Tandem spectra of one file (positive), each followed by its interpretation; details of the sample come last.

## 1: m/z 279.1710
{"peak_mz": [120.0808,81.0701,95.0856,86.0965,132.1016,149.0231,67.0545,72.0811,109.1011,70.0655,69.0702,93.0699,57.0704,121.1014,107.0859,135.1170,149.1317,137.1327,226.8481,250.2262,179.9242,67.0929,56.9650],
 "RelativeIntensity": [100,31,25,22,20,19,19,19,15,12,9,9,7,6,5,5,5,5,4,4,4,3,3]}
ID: Ion formula probably C15H23N2O3+. This scan alone may not settle the call. tR 3.0 min.
Peak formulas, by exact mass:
  149.1317 C11H17+
  149.0231 C8H5O3+
  137.1327 C10H17+
  135.1170 C10H15+
  132.1016 C6H14NO2+
  121.1014 C9H13+
  120.0808 C8H10N+
  109.1011 C8H13+
  107.0859 C8H11+
  95.0856 C7H11+
  93.0699 C7H9+
  86.0965 C5H12N+
  81.0701 C6H9+
  72.0811 C4H10N+
  70.0655 C4H8N+
  69.0702 C5H9+
  67.0545 C5H7+
  57.0704 C4H9+
Structure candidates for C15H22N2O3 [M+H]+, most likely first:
  COC(=O)C(Cc1ccccc1)NC(=O)C(N)C(C)C, p=0.36
  methyl 2-(2-aminopentanoylamino)-3-phenylpropanoate, CCCC(N)C(=O)NC(Cc1ccccc1)C(=O)OC, p=0.05
  other, p=0.59

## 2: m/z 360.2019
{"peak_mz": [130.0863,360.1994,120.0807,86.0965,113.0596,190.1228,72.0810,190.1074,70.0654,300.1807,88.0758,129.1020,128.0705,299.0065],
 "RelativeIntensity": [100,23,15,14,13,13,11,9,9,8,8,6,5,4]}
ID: Ranked ion formulas (unconfirmed): C17H30NO7+ (91% of fragment height). If C17H30NO7+: fragments: 300.1807 C15H26NO5+, 190.1228 C12H16NO+, 190.1074 C8H16NO4+, 113.0596 C6H9O2+. tR 3.0 min.

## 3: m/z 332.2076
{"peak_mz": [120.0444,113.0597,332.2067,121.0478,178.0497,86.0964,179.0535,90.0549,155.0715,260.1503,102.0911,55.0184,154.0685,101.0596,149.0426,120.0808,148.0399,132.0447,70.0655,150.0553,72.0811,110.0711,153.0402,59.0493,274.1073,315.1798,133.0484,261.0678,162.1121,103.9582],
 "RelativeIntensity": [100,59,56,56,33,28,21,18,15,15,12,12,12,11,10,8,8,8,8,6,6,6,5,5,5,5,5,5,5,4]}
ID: By mass alone: 120.0808 C8H10N+, 113.0597 C6H9O2+, 110.0711 C5H8N3+, 102.0911 C5H12NO+, 101.0596 C5H9O2+, 90.0549 C3H8NO2+, 86.0964 C5H12N+, 72.0811 C4H10N+, 70.0655 C4H8N+. Often a marker: 86.0964 (leucine or isoleucine immonium); isomers are possible. tR 3.0 min.

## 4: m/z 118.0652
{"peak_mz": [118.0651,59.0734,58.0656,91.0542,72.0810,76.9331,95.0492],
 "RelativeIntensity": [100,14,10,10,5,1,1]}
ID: Ion formula C8H8N+; adduct and structure open. This scan alone may not settle the call. tR 3.0 min.

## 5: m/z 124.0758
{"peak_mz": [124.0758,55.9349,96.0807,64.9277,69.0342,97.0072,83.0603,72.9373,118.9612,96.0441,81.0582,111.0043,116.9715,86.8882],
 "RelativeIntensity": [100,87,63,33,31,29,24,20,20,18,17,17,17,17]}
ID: Ion formula probably C7H10NO+. tR 2.9 min.

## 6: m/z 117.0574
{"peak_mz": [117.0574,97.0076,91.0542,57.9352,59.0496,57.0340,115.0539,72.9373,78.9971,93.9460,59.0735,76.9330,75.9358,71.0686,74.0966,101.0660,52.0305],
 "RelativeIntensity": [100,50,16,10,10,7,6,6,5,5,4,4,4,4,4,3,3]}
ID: No confident match or formula. tR 3.0 min.

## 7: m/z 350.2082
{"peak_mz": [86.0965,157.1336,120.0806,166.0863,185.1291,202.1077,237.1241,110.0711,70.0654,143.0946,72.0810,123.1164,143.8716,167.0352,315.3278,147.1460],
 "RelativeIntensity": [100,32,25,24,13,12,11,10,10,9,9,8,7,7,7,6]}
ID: [M+H]+ of C18H27N3O4; probably Ile-Ala-Phe, CCC(C)C(N)C(=O)NC(C)C(=O)NC(Cc1ccccc1)C(=O)O or a near isomer. tR 2.9 min.
Peak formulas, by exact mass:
  237.1241 C12H17N2O3+
  202.1077 C9H16NO4+
  185.1291 C9H17N2O2+
  166.0863 C9H12NO2+
  157.1336 C8H17N2O+
  123.1164 C9H15+
  120.0806 C8H10N+
  110.0711 C5H8N3+
  86.0965 C5H12N+
  72.0810 C4H10N+
  70.0654 C4H8N+
Structure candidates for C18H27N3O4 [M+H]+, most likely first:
  Ile-Ala-Phe, CCC(C)C(N)C(=O)NC(C)C(=O)NC(Cc1ccccc1)C(=O)O, p=0.70
  Leu-Ala-Phe, CC(C)CC(N)C(=O)NC(C)C(=O)NC(Cc1ccccc1)C(=O)O, p=0.06
  other, p=0.24

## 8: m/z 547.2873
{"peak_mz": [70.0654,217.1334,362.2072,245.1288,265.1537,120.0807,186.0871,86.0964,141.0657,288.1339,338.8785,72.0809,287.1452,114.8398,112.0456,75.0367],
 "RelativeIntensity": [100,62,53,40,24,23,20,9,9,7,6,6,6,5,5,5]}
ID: Likely formula C26H38N6O7 ([M+H]+, ion C26H39N6O7+). tR 2.9 min.
Peak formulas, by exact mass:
  362.2072 C19H28N3O4+
  288.1339 C15H18N3O3+
  287.1452 C10H19N6O4+
  265.1537 C14H21N2O3+
  245.1288 C14H17N2O2+
  217.1334 C13H17N2O+
  186.0871 C7H12N3O3+
  141.0657 C6H9N2O2+
  120.0807 C8H10N+
  86.0964 C5H12N+
  72.0809 C4H10N+
  70.0654 C4H8N+
Structure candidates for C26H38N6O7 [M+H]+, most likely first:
  CC(NC(=O)C(N)CC(=O)O)C(=O)NC(C(=O)N1CCCC1C(=O)NC(Cc1ccccc1)C(N)=O)C(C)C, p=0.11
  CC(C)CC(N)C(=O)N1CCCC1C(=O)NC(Cc1ccccc1)C(=O)NCC(=O)NC(CC(N)=O)C(=O)O (in silico), p=0.08
  CC(NC(=O)C(N)C(C)C)C(=O)N1CCCC1C(=O)NC(Cc1ccccc1)C(=O)NC(CC(N)=O)C(=O)O (in silico), p=0.06
  other, p=0.75

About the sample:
Source given for the study: environmental samples
Instrument: Q Exactive
Method: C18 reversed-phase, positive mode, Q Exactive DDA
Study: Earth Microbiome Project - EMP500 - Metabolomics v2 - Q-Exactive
